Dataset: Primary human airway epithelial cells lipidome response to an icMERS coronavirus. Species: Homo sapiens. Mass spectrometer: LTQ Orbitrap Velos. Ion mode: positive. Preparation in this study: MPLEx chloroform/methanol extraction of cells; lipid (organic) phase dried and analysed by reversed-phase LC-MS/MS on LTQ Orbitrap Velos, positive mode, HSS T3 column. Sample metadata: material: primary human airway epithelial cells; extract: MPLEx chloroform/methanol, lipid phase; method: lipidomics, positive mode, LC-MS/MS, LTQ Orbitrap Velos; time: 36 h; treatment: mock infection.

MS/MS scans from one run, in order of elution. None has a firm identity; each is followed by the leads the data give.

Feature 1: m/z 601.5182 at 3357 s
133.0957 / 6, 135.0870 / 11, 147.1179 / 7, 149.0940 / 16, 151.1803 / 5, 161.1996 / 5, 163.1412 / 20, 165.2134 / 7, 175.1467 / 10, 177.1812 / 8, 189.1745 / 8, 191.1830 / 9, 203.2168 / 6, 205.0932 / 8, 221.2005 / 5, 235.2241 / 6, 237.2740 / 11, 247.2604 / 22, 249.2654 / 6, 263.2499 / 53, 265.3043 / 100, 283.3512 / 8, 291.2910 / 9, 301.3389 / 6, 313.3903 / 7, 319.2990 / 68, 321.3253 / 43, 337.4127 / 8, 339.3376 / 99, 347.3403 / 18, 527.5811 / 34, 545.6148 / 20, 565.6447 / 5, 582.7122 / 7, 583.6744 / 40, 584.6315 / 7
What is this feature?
Ion formula C39H69O4+; adduct and structure open. This scan alone may not settle the call.

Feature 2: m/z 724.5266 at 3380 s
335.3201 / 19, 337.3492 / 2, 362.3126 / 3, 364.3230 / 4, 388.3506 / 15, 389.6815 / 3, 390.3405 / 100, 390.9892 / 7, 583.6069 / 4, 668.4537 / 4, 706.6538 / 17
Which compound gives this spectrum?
Best ion formula, uncertain: C41H75NO7P+.

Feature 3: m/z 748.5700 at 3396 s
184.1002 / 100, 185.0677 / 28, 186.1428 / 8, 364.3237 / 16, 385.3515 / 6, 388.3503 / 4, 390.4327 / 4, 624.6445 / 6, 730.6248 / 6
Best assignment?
Best ion formula, uncertain: C44H78NO8+. This scan alone may not settle the call. Much of the strong signal is not assigned to this ion.

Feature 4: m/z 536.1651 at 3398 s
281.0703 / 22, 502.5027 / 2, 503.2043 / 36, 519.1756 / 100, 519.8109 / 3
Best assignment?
Likely siloxane background ion. This scan alone may not settle the call.

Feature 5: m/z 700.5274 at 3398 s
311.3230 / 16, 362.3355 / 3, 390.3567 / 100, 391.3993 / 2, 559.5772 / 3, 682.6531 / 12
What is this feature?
Likely the lipid PE 34:1 (C39H76NO8P, [M+H-H2O]+).
Peaks: 390.3567: C22H48NO4+

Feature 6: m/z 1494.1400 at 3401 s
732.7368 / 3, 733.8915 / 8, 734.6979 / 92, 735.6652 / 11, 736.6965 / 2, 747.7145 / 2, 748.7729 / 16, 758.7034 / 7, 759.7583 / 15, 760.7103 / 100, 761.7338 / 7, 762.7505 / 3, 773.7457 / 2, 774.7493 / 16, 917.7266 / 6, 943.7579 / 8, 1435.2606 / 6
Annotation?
Best ion formula, uncertain: C80H164N2NaO16P2+. This ion alone may not settle the call. Much of the strong signal is not assigned to this ion.

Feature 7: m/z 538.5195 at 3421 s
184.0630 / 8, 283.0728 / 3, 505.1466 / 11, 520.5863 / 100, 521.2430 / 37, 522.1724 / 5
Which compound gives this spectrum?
Best ion formula, uncertain: C34H68NO3+. This ion alone may not settle the call. Much of the strong signal is not assigned to this ion.

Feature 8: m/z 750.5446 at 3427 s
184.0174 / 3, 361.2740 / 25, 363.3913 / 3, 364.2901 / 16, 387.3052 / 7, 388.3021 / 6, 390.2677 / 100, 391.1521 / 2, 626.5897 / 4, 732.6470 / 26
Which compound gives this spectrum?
Best ion formula, uncertain: C43H77NO7P+. Class: Glycerophospholipids.
Peaks: 626.5897: C42H76NO2+; 388.3021: C28H38N+; 387.3052: C29H39+; 361.2740: C23H37O3+
